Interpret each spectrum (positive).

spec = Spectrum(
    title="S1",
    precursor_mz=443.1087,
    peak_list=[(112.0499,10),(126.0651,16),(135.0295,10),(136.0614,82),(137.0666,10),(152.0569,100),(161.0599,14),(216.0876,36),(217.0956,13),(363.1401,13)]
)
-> Neutral losses: HPO3 to 363.1401. By mass alone: 112.0499 C4H6N3O+. Retention time: 157 s.

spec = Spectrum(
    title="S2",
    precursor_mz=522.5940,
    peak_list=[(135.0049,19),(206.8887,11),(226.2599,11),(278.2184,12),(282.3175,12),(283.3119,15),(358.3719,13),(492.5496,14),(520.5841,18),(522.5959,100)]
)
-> Ion formula probably C36H76N+. This scan alone may not settle the call. Retention time: 784 s.

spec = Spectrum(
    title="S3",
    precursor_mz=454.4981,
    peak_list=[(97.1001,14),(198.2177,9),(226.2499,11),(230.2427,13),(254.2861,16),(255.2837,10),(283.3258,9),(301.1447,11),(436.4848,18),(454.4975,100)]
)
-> Ion formula probably C30H64NO+. Retention time: 542 s.

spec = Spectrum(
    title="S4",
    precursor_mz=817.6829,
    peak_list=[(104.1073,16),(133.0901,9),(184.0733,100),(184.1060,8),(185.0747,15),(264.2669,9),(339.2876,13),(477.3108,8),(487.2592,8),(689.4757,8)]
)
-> Tentatively the lipid SM 41:1;O3 (C46H93N2O7P, [M+H]+). This scan alone may not settle the call. Confidence 0.67. Retention time: 366 s.
Fragment ions: 104.1073: C5H14NO+; 184.0733: C5H15NO4P+; 264.2669: C18H34N+; 339.2876: C21H39O3+; 477.3108: C23H46N2O6P+

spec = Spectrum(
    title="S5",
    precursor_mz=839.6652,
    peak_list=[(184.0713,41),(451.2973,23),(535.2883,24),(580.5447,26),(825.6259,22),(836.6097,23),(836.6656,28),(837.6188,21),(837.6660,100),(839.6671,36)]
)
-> Ion formula probably C48H92N2O7P+. Retention time: 488 s.

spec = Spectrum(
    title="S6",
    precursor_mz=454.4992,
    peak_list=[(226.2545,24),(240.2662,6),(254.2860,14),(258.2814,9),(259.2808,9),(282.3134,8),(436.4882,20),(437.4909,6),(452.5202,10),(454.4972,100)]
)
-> Composition C30H64NO+; not identified further. This scan alone may not settle the call. Retention time: 590 s.

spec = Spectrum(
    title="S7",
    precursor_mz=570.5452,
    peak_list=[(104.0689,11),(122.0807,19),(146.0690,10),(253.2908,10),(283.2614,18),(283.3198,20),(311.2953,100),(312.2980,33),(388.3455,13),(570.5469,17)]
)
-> By mass alone: 122.0807 C4H12NO3+. Retention time: 657 s.

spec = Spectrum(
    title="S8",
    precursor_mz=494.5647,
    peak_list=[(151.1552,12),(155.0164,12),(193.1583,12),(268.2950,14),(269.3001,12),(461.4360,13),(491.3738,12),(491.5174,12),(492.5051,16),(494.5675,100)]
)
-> Ion formula probably C34H72N+. Some main peaks are unassigned, so the spectrum may be mixed. Retention time: 610 s.

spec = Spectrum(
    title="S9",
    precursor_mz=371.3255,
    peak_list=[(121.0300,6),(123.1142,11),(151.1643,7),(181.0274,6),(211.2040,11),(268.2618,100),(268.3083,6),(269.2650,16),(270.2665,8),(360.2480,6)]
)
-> Ion formula probably C21H43N2O3+. Confidence 0.81. Retention time: 342 s.
Fragment ions: 211.2040: C14H27O+ (loss of C7H16N2O2); 268.2618: C17H34NO+ (loss of C4H9NO2)

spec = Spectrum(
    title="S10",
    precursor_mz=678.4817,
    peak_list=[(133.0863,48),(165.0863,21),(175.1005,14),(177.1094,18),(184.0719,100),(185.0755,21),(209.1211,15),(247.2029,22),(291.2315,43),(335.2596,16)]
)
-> By mass alone: 133.0863 C6H13O3+. Possible markers: 133.0863 (polyethylene glycol unit). Retention time: 403 s.

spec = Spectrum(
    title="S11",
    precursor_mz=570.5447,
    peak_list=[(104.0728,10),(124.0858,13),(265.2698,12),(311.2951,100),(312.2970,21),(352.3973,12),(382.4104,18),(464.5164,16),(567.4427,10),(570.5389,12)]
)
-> Tentative formulas, best first: C35H72NO4+ 0.25. Retention time: 649 s.

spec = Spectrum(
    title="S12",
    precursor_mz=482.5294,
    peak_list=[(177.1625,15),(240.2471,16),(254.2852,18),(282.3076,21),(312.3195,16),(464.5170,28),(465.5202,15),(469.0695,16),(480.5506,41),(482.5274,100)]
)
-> Composition C32H68NO+; not identified further. This scan alone may not settle the call. Some main peaks are unassigned, so the spectrum may be mixed. Retention time: 763 s.

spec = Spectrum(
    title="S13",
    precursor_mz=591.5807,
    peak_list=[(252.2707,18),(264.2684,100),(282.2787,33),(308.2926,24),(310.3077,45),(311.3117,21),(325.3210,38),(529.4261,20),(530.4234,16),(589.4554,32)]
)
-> Ion formula probably C38H75N2O2+. Retention time: 618 s.

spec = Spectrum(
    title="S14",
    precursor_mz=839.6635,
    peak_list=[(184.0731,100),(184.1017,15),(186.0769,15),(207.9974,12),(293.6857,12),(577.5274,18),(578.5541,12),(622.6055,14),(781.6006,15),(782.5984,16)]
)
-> Tentatively the lipid PC O-40:5 (C48H88NO7P, [M+NH4]+). Confidence 0.57. Retention time: 463 s.
Fragment ions: 184.0731: C5H15NO4P+; 781.6006: C45H84NO7P+•

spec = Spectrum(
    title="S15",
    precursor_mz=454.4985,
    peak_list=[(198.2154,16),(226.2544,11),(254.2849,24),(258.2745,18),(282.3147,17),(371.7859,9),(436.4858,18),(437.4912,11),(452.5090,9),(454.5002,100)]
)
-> Ion formula probably C30H64NO+. Retention time: 544 s.

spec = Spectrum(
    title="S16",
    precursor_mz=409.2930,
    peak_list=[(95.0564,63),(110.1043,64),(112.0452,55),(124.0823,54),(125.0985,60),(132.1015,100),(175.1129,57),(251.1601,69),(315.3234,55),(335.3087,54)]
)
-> Not annotated. Retention time: 550 s.

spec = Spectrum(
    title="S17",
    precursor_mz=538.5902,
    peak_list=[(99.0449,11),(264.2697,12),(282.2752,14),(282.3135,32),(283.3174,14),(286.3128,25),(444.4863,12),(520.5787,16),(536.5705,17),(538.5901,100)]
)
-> Ion formula probably C36H76NO+. This scan alone may not settle the call. Retention time: 526 s.

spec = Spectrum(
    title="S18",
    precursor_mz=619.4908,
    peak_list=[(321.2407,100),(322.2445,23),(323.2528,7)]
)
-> Ion formula probably C36H68NaO6+. Confidence 0.82. Retention time: 428 s.

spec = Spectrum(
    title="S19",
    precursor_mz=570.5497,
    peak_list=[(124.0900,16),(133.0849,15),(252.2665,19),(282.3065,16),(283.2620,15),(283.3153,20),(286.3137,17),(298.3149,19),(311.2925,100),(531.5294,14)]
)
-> Ion formula probably C35H72NO4+. This scan alone may not settle the call. Retention time: 744 s.

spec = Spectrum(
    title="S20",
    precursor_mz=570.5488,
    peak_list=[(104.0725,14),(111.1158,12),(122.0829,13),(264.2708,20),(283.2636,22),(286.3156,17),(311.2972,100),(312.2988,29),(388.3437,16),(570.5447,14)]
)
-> By mass alone: 111.1158 C8H15+. Retention time: 659 s.

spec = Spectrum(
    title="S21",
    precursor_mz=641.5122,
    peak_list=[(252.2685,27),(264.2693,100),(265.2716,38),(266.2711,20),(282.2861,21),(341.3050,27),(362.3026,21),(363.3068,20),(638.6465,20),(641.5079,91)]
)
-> Composition C39H70NaO5+; not identified further. Another ion of the same compound would help confirm this. Some main peaks are unassigned, so the spectrum may be mixed. Retention time: 695 s.

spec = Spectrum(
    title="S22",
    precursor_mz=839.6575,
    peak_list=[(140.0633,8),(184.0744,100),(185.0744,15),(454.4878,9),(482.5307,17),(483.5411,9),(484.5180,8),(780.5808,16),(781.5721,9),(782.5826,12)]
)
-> Tentatively the lipid PC O-40:5 (C48H88NO7P, [M+NH4]+). This scan alone may not settle the call. Confidence 0.67. Retention time: 564 s.
Fragment ions: 184.0744: C12H10NO+; 482.5307: C32H68NO+

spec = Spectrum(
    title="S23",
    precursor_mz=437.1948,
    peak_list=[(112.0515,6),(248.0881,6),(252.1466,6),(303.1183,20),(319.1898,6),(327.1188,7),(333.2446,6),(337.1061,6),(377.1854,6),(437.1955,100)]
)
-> Ion formula probably C24H30NaO6+. This scan alone may not settle the call. Retention time: 334 s.

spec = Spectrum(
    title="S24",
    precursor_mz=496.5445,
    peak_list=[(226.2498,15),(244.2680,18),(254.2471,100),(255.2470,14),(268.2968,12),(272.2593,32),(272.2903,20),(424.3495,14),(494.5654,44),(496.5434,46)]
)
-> Ion formula probably C33H70NO+. This scan alone may not settle the call. Some main peaks are unassigned, so the spectrum may be mixed. Retention time: 547 s.

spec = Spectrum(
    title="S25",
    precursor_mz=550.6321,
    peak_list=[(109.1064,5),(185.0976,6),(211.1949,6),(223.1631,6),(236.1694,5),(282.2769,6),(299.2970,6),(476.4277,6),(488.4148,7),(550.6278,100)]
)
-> Ion formula probably C38H80N+. This scan alone may not settle the call. Retention time: 567 s.

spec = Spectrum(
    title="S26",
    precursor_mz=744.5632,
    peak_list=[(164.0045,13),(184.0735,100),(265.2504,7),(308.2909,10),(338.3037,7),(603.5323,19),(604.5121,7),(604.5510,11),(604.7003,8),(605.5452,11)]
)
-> Tentatively the lipid SM 35:4;O3 (C40H75N2O7P, [M+NH4]+). This scan alone may not settle the call. Confidence 0.51. Retention time: 443 s.
Fragment ions: 184.0735: C5H15NO4P+; 338.3037: C21H40NO2+

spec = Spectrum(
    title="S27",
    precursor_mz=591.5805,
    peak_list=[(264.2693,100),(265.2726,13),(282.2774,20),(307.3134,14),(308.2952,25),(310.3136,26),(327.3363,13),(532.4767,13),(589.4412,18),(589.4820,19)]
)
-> Tentative formulas, best first: C38H75N2O2+ 0.33. Retention time: 623 s.

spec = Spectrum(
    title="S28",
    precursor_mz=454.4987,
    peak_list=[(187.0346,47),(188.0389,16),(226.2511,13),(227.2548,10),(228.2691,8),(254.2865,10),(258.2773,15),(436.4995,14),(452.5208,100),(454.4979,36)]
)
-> Composition C30H64NO+; not identified further. This scan alone may not settle the call. Some main peaks are unassigned, so the spectrum may be mixed. Retention time: 601 s.

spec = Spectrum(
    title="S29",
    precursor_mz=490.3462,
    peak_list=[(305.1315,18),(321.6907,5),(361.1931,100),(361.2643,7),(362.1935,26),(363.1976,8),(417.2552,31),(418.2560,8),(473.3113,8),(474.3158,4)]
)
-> Ion formula probably C29H49NO3P+. Confidence 0.52. Retention time: 539 s.
Chance of each structure for C29H45O3P [M+NH4]+: CC(C)(C)c1ccc(OP(C)(=O)Oc2ccc(C(C)(C)C)cc2C(C)(C)C)c(C(C)(C)C)c1, p=0.24; bis(2,4-ditert-butylphenyl) methyl phosphite, COP(Oc1ccc(C(C)(C)C)cc1C(C)(C)C)Oc1ccc(C(C)(C)C)cc1C(C)(C)C, p=0.07; not listed, p=0.69
Fragment ions: 305.1315: C17H22O3P+ (loss of C12H27N); 361.1931: C21H30O3P+ (loss of C8H19N); 417.2552: C25H38O3P+ (loss of C4H11N)

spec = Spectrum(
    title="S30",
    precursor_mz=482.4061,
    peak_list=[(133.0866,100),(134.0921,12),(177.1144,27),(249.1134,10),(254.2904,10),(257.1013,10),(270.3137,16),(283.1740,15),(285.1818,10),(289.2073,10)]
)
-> Ion formula probably C25H56NO7+. The call may need more than this one scan. Confidence 0.66. Retention time: 432 s.
Fragment ions: 270.3137: C18H40N+; 283.1740: C12H27O7+ (loss of C13H29N)

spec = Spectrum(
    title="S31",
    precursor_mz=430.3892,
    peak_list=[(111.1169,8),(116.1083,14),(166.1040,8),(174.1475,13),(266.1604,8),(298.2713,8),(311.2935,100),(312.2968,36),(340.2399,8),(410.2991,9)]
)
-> Ion formula probably C25H52NO4+. Confidence 0.81. Retention time: 422 s.
Fragment ions: 111.1169: C8H15+; 174.1475: C9H20NO2+; 311.2935: C20H39O2+ (loss of C5H13NO2)

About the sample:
Study organism: Pseudomonas aeruginosa group
Acquired on: maXis
Setting: pH 6.5
Material: sputum culture in artificial CF medium
Health: cystic fibrosis
Data set: WinCF pH Experiments
